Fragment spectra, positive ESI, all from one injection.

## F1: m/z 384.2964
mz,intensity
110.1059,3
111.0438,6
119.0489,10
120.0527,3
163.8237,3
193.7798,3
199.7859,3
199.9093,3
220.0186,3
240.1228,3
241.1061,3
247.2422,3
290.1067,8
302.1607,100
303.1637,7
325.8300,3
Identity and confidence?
Ion formula C18H42NO7+; adduct and structure open. This scan alone may not settle the call. It comes off at 3.1 min.

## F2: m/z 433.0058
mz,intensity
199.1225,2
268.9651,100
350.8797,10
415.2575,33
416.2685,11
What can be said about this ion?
Reads as inorganic or metal-containing ion. Estimated probability 0.80. It comes off at 2.8 min.

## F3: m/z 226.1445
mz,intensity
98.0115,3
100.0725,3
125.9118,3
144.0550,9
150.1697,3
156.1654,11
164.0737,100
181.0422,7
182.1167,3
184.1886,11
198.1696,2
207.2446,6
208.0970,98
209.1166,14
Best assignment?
Best ion formula, uncertain: C12H20NO3+. This scan alone may not settle the call. Some main peaks are unassigned, so the spectrum may be mixed. It comes off at 3.0 min.

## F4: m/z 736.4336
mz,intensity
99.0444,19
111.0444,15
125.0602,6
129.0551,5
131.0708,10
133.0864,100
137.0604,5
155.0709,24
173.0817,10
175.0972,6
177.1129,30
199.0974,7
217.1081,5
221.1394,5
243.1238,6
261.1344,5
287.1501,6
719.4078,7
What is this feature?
Best ion formula, uncertain: C32H66NO17+. Estimated probability 0.57. It comes off at 2.3 min.
Annotated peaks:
- m/z 99.0444 C5H7O2+
- m/z 111.0444 C6H7O2+
- m/z 125.0602 C7H9O2+
- m/z 129.0551 C6H9O3+
- m/z 131.0708 C6H11O3+
- m/z 133.0864 C6H13O3+
- m/z 137.0604 C8H9O2+
- m/z 155.0709 C8H11O3+
- m/z 173.0817 C8H13O4+
- m/z 175.0972 C8H15O4+
- m/z 177.1129 C8H17O4+
- m/z 199.0974 C10H15O4+
- m/z 217.1081 C10H17O5+
- m/z 221.1394 C10H21O5+
- m/z 243.1238 C12H19O5+
- m/z 261.1344 C12H21O6+
- m/z 287.1501 C14H23O6+
- m/z 719.4078 C32H63O17+ (NH3 lost)

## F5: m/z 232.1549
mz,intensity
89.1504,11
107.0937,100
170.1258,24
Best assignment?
Best ion formula, uncertain: C11H22NO4+. This scan alone may not settle the call. Some main peaks are unassigned, so the spectrum may be mixed. It comes off at 2.8 min.

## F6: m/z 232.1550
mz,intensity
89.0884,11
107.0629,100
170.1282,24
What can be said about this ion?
Best ion formula, uncertain: C11H22NO4+. Some main peaks are unassigned, so the spectrum may be mixed. It comes off at 3.0 min.

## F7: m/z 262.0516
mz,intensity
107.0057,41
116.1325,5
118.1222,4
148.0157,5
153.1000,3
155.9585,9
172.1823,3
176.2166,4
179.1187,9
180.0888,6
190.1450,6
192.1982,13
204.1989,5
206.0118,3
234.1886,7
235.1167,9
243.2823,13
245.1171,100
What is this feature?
Best ion formula, uncertain: C11H13NNaO3S+. Another ion of the same compound would help confirm this. Some main peaks are unassigned, so the spectrum may be mixed. It comes off at 3.1 min.

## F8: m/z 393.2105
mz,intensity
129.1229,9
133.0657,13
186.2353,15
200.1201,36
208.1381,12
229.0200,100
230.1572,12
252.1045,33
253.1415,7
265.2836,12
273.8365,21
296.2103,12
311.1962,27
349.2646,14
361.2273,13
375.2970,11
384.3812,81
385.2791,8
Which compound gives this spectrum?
Best ion formula, uncertain: C16H34NaO9+. Another ion of the same compound would help confirm this. Some main peaks are unassigned, so the spectrum may be mixed. It comes off at 2.7 min.

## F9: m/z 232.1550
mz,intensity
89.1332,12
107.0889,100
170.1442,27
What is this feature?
Best ion formula, uncertain: C11H22NO4+. This scan alone may not settle the call. Some main peaks are unassigned, so the spectrum may be mixed. It comes off at 3.1 min.

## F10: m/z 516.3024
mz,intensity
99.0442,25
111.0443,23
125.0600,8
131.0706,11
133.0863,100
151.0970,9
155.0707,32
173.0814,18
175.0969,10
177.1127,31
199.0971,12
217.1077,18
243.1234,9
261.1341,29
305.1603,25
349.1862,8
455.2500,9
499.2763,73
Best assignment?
C22H46NO12+; most likely C22H42O12 as [M+NH4]+. No structure assigned. Estimated probability 0.81. It comes off at 2.3 min.
Possible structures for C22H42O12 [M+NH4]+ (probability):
- OCCOCCOCCOCCOC1COC2C(OCCOCCOCCOCCO)COC12, p=11%
- O=C(CCCCC(=O)OCCOCCOCCOCCO)OCCOCCOCCOCCO, p=5%
- not listed, p=84%
Annotated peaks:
- m/z 99.0442 C5H7O2+
- m/z 111.0443 C6H7O2+
- m/z 125.0600 C7H9O2+
- m/z 131.0706 C6H11O3+
- m/z 133.0863 C6H13O3+
- m/z 151.0970 C6H15O4+
- m/z 155.0707 C8H11O3+
- m/z 173.0814 C8H13O4+
- m/z 175.0969 C8H15O4+
- m/z 177.1127 C8H17O4+
- m/z 199.0971 C10H15O4+
- m/z 217.1077 C10H17O5+
- m/z 243.1234 C12H19O5+
- m/z 261.1341 C12H21O6+
- m/z 455.2500 C20H39O11+ (C2H7NO lost)
- m/z 499.2763 C22H43O12+ (NH3 lost)

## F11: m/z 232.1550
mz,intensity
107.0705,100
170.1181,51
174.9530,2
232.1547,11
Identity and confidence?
Best ion formula, uncertain: C11H22NO4+. Estimated probability 0.64. It comes off at 3.1 min.
Annotated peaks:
- m/z 107.0705 C4H11O3+
- m/z 170.1181 C9H16NO2+ (C2H6O2 lost)
- m/z 232.1547 C11H22NO4+ (precursor)

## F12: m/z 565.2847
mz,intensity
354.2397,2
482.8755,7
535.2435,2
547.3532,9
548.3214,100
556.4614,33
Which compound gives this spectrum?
Best ion formula, uncertain: C24H46NaO13+. Another ion of the same compound would help confirm this. Some main peaks are unassigned, so the spectrum may be mixed. It comes off at 2.7 min.

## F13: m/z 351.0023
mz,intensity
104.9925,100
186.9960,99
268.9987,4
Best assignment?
Likely salt cluster ion: C8H12O8Na5+. Estimated probability 0.97. It comes off at 2.7 min.

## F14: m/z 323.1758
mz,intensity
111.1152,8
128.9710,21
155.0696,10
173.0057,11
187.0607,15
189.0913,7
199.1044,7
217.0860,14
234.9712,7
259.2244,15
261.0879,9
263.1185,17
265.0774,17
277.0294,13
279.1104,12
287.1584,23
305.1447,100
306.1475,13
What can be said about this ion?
Best ion formula, uncertain: C20H23N2O2+. This scan alone may not settle the call. Some main peaks are unassigned, so the spectrum may be mixed. It comes off at 2.9 min.

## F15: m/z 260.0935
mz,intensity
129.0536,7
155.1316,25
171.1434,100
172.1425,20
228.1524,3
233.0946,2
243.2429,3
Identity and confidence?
Best ion formula, uncertain: C9H19NNaO4S+. This scan alone may not settle the call. Some main peaks are unassigned, so the spectrum may be mixed. It comes off at 2.7 min.

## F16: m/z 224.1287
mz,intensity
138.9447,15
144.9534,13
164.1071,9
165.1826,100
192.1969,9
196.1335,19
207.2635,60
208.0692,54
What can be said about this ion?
Best ion formula, uncertain: C12H18NO3+. This scan alone may not settle the call. Some main peaks are unassigned, so the spectrum may be mixed. It comes off at 2.0 min.

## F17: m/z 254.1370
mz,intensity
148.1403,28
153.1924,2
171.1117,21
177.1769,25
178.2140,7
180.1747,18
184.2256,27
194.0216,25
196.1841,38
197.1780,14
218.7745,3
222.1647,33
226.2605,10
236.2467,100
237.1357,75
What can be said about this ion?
Best ion formula, uncertain: C11H21NNaO4+. Another ion of the same compound would help confirm this. Some main peaks are unassigned, so the spectrum may be mixed. It comes off at 2.7 min.

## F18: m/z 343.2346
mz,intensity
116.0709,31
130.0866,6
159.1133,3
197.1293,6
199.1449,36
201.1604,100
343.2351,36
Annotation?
Candidate ion formulas, none certain: C16H31N4O4+, score 0.79. If right, neutral C16H30N4O4, [M+H]+. If C16H31N4O4+: fragments: 201.1604 C10H21N2O2+, 199.1449 C10H19N2O2+, 197.1293 C10H17N2O2+, 130.0866 C6H12NO2+, 116.0709 C5H10NO2+. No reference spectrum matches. It comes off at 2.8 min.

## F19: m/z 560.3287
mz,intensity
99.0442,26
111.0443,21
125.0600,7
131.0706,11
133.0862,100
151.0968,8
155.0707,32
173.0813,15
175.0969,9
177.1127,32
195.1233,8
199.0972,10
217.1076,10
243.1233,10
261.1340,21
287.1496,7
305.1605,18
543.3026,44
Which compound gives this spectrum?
C24H50NO13+; most likely C24H46O13 as [M+NH4]+. No structure assigned. Estimated probability 0.81. It comes off at 2.3 min.
Annotated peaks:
- m/z 99.0442 C5H7O2+
- m/z 111.0443 C6H7O2+
- m/z 125.0600 C7H9O2+
- m/z 131.0706 C6H11O3+
- m/z 133.0862 C6H13O3+
- m/z 151.0968 C6H15O4+
- m/z 155.0707 C8H11O3+
- m/z 173.0813 C8H13O4+
- m/z 175.0969 C8H15O4+
- m/z 177.1127 C8H17O4+
- m/z 195.1233 C8H19O5+
- m/z 199.0972 C10H15O4+
- m/z 217.1076 C10H17O5+
- m/z 243.1233 C12H19O5+
- m/z 261.1340 C12H21O6+
- m/z 287.1496 C14H23O6+
- m/z 305.1605 C14H25O7+
- m/z 543.3026 C24H47O13+ (NH3 lost)

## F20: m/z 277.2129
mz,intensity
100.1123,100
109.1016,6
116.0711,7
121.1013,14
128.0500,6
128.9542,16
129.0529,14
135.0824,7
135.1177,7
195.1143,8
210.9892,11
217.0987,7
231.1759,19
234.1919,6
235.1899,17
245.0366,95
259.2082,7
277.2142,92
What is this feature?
Fragments with one fitting formula: 116.0711 C5H10NO2+, 109.1016 C8H13+, 100.1123 C6H14N+. No formula scored well. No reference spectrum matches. It comes off at 2.8 min.

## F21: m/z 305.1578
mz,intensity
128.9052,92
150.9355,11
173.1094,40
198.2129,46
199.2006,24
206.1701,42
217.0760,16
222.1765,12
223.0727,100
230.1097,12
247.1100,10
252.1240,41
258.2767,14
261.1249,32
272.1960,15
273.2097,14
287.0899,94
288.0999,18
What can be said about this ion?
Ion formula C12H26NaO7+; adduct and structure open. Another ion of the same compound would help confirm this. Some main peaks are unassigned, so the spectrum may be mixed. It comes off at 2.8 min.

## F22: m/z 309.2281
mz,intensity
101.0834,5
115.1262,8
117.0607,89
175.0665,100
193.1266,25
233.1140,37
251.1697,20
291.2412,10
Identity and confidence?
Ion formula C15H33O6+; adduct and structure open. This scan alone may not settle the call. Some main peaks are unassigned, so the spectrum may be mixed. It comes off at 2.9 min.

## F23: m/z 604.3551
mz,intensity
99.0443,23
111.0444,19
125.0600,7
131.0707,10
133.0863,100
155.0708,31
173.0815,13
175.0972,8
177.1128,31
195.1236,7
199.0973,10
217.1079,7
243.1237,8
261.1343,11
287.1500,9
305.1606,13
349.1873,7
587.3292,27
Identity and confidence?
C26H54NO14+; most likely C26H50O14 as [M+NH4]+. No structure assigned. Estimated probability 0.78. It comes off at 2.3 min.
Annotated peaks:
- m/z 99.0443 C5H7O2+
- m/z 111.0444 C6H7O2+
- m/z 125.0600 C7H9O2+
- m/z 131.0707 C6H11O3+
- m/z 133.0863 C6H13O3+
- m/z 155.0708 C8H11O3+
- m/z 173.0815 C8H13O4+
- m/z 175.0972 C8H15O4+
- m/z 177.1128 C8H17O4+
- m/z 195.1236 C8H19O5+
- m/z 199.0973 C10H15O4+
- m/z 217.1079 C10H17O5+
- m/z 243.1237 C12H19O5+
- m/z 261.1343 C12H21O6+
- m/z 287.1500 C14H23O6+
- m/z 305.1606 C14H25O7+
- m/z 587.3292 C26H51O14+ (NH3 lost)

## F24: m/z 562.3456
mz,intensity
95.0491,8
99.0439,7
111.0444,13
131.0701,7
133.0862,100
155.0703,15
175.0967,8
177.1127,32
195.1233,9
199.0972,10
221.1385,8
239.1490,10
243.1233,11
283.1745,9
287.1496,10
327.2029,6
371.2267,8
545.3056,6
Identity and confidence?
Fragments with one fitting formula: 155.0703 C8H11O3+, 133.0862 C6H13O3+, 111.0444 C6H7O2+, 95.0491 C6H7O+. No formula scored well. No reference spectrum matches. It comes off at 2.6 min.

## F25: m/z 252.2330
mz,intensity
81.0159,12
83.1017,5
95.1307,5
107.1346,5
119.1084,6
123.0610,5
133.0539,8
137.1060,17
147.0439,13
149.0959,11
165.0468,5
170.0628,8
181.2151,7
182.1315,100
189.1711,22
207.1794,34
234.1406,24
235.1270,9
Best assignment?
Best ion formula, uncertain: C16H30NO+. This scan alone may not settle the call. Some main peaks are unassigned, so the spectrum may be mixed. It comes off at 3.2 min.

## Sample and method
Species: Homo sapiens
MS platform: LTQ Orbitrap Velos
Treatment: SARS-CoV-2 infection (USA-WA1/2020)
Material: cells
Strain: HEK293T-ACE2
Study: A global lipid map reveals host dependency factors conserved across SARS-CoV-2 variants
